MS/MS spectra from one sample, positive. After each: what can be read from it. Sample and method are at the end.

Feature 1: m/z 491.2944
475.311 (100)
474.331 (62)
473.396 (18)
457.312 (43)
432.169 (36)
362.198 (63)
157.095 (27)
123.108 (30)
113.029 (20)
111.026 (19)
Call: Not annotated. Elutes at 0.4 min.

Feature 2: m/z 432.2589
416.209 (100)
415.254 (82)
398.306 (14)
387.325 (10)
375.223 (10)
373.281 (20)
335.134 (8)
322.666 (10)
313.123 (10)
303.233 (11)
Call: Not annotated. Elutes at 0.8 min.

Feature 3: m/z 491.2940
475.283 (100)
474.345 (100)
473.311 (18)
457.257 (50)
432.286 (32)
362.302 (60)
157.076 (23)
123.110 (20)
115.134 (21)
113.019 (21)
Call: Small ions: 157.076 C10H9N2+. Elutes at 2.1 min.

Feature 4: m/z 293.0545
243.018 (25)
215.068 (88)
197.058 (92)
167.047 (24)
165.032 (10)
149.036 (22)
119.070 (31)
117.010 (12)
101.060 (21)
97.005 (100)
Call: Tentative formulas, best first: C7H19O8P2+ (score 0.88, explains 85%). The first would be C7H18O8P2 as [M+H]+. If C7H19O8P2+: assigned ions: 243.018 C6H13O6P2+, 197.058 C6H14O5P+, 167.047 C5H12O4P+, 165.032 C5H10O4P+, 149.036 C5H10O3P+, 119.070 C5H11O3+, 101.060 C5H9O2+, 97.005 CH6O3P+. Elutes at 2.4 min.

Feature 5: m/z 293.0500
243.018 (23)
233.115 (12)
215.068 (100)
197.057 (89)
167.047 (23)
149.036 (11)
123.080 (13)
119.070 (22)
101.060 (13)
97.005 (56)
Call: Small ions: 119.070 C5H11O3+, 101.060 C5H9O2+. Elutes at 2.6 min.

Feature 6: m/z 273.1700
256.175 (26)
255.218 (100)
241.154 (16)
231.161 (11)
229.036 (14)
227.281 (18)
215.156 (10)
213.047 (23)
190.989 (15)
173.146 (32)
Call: Neutral losses: C2H2O to 231.161. Elutes at 2.7 min.

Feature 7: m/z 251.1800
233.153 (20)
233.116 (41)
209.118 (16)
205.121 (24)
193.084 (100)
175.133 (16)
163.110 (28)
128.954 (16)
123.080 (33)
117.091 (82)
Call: Small ions: 117.091 C6H13O2+. Elutes at 2.8 min.

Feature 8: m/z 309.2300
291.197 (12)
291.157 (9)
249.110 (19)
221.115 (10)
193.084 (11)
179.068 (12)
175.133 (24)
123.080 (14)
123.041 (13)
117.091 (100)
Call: Small ions: 117.091 C6H13O2+. Elutes at 2.9 min.

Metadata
Source: Homo sapiens
Acquired on: LTQ Orbitrap Velos
Sample metadata: material: hepatocarcinoma cell line cells; treatment: mock infection (no virus); extract: chloroform/methanol lipid phase (MPLEx); method: lipidomics LC-MS/MS positive mode, LTQ Orbitrap Velos; time: 0 h
Project: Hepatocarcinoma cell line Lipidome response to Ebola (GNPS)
